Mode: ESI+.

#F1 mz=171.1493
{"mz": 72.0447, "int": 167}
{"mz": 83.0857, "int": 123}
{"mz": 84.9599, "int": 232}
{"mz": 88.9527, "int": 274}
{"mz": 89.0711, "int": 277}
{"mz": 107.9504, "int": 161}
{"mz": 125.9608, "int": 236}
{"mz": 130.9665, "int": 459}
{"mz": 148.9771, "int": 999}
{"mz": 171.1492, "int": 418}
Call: Best ion formula, uncertain: C9H19N2O+. Much of the strong signal is not assigned to this ion. Eluted at 9 s.

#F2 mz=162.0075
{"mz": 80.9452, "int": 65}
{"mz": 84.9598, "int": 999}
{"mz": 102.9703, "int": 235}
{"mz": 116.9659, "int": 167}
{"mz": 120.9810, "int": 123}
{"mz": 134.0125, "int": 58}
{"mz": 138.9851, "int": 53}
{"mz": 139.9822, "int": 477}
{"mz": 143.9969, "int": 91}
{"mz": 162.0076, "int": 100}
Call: Likely inorganic or metal-containing ion. (p = 0.80). Eluted at 10 s.

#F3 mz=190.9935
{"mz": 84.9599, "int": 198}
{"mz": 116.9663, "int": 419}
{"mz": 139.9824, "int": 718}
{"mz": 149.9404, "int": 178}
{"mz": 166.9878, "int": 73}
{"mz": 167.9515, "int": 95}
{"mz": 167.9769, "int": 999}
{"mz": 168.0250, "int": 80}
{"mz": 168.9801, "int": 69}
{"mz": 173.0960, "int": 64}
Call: Likely inorganic or metal-containing ion. (p = 0.80). Eluted at 10 s.

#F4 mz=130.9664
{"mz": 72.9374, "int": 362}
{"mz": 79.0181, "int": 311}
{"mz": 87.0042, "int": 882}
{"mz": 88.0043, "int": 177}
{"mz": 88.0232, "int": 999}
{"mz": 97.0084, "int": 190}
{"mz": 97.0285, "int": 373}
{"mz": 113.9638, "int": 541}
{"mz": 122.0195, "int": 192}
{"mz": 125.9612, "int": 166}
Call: Probably not a sample metabolite as such: iron adduct ion, FeC2H5NO2+. (p = 0.97). Eluted at 12 s.

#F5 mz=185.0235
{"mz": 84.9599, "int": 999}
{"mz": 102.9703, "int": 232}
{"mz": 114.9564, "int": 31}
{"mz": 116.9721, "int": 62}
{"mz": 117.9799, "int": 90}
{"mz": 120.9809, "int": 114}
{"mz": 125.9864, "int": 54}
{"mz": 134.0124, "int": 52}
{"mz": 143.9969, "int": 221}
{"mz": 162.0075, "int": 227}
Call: Probably not a sample metabolite as such: calcium adduct ion, CaC5H9N2O3+. (p = 0.93). Eluted at 12 s.

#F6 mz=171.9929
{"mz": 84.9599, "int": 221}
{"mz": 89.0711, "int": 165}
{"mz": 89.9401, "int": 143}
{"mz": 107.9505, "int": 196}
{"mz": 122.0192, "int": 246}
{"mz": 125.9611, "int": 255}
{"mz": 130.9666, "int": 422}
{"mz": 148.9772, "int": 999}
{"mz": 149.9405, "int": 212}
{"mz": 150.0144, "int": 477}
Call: Likely inorganic or metal-containing ion. (p = 0.80). Eluted at 12 s.

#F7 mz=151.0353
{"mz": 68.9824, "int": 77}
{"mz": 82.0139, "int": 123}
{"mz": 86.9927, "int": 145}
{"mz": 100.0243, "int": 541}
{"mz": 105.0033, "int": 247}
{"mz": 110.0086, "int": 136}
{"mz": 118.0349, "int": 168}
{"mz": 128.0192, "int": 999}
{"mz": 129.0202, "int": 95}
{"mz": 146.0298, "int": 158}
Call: Probably not a sample metabolite as such: magnesium adduct ion, MgC5H7N2O2+. (p = 0.79). Eluted at 13 s.

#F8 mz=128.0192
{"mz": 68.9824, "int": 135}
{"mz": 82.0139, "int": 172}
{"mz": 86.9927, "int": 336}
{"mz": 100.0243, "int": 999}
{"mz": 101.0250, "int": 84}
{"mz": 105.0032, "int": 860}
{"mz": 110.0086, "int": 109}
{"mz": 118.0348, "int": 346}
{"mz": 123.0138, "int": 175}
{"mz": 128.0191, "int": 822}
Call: Probably not a sample metabolite as such: magnesium adduct ion, MgC3H6NO3+. (p = 0.73). Eluted at 13 s.

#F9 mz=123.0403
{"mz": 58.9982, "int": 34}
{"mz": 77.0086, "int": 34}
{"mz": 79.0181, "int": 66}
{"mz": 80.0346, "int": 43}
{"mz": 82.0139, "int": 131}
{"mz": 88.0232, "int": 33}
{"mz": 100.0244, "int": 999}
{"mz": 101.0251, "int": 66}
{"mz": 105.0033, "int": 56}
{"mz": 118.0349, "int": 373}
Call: Probably not a sample metabolite as such: magnesium adduct ion, MgC4H7N2O+. (p = 0.89). Eluted at 13 s.

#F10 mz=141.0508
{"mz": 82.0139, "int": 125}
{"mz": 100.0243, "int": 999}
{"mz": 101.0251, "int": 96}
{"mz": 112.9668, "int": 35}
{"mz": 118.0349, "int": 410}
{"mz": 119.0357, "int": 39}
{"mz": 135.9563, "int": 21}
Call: Probably not a sample metabolite as such: magnesium adduct ion, MgC4H9N2O2+. (p = 0.76). Eluted at 13 s.

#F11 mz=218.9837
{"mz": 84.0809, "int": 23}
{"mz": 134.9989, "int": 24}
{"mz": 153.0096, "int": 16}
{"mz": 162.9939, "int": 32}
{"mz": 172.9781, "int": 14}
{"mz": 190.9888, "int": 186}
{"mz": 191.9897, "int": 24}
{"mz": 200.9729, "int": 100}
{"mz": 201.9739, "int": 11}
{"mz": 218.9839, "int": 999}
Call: Best ion formula, uncertain: C7H4N2NaO3S+. This spectrum alone may not be enough to confirm it. (p = 0.69). Eluted at 13 s.
Peaks:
218.9839: C7H4N2NaO3S+ (precursor)
190.9888: C6H4N2NaO2S+ loss of CO
162.9939: C5H4N2NaOS+ loss of C2O2
134.9989: C4H4N2NaS+ loss of C3O3

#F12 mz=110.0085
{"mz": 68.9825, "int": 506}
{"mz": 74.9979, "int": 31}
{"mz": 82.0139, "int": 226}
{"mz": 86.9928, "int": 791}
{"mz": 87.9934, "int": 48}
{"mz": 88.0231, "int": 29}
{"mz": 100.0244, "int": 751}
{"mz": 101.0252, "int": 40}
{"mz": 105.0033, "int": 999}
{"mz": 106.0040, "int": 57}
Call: Probably not a sample metabolite as such: magnesium adduct ion, MgC3H4NO2+. (p = 0.96). Eluted at 14 s.

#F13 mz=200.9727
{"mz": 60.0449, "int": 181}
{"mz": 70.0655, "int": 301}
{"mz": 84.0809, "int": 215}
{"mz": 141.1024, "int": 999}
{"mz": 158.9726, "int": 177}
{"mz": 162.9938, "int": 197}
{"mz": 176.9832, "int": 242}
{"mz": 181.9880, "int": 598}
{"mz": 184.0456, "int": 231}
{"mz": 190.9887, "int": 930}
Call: Probably not a sample metabolite as such: calcium adduct ion, CaC8H3NO3+. This scan alone may not settle the call. (p = 0.91). Eluted at 14 s.

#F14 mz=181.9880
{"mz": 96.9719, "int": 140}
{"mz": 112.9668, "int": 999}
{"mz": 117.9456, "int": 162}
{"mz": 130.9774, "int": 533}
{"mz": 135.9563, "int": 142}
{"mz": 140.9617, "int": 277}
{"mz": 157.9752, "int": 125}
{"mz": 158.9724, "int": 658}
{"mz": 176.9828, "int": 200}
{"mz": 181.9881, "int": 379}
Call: Likely inorganic or metal-containing ion. (p = 0.80). Eluted at 14 s.

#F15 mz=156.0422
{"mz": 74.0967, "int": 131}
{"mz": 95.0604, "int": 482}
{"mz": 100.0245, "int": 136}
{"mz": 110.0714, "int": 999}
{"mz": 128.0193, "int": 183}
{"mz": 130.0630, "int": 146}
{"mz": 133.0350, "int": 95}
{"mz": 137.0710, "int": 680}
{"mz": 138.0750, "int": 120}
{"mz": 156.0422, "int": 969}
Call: Best ion formula, uncertain: C3H11NO4P+. This spectrum alone may not be enough to confirm it. Much of the strong signal is not assigned to this ion. Eluted at 15 s.

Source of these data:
Source: Homo sapiens
Mass spectrometer: Q Exactive
Preparation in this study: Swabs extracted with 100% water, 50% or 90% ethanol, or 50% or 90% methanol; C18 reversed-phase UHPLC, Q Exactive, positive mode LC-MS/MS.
This injection: dose: 20 mg feces; material: feces; method: C18 RP-UHPLC Q Exactive positive
Title: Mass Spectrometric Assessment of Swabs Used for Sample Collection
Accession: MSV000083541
